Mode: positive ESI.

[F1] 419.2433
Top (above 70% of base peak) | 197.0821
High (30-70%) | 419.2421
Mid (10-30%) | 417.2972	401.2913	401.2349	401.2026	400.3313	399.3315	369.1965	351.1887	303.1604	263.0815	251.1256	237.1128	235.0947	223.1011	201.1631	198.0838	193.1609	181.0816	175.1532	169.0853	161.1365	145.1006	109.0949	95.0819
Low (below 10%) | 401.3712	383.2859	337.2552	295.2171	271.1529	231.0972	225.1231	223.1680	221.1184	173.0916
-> Best ion formula, uncertain: C24H35O6+. It comes off at 8.0 min.

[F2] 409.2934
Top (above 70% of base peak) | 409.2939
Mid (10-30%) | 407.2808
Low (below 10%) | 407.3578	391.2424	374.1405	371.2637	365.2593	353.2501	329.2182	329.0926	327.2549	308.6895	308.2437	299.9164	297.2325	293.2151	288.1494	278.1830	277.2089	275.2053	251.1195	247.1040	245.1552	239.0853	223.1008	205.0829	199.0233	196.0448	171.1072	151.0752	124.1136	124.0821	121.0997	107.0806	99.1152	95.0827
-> Low-mass fragments fit 107.0806 C3H11N2O2+. It comes off at 8.0 min.

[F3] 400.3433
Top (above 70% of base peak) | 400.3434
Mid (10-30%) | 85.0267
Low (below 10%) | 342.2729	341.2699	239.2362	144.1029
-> The ion is C23H46NO4+. This scan alone may not settle the call. It comes off at 8.0 min.

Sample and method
Source: Mus musculus
Mass spectrometer: maXis
Study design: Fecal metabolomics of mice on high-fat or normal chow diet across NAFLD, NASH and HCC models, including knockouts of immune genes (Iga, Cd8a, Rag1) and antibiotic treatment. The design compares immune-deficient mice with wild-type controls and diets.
Health: obese no IgA
Extract: ethanol-water (9:1)
Strain: C57Bl/6
Material: feces
Genotype: Iga knockout
Antibiotics: none
Time: 11 months
Treatment: high-fat diet
Method: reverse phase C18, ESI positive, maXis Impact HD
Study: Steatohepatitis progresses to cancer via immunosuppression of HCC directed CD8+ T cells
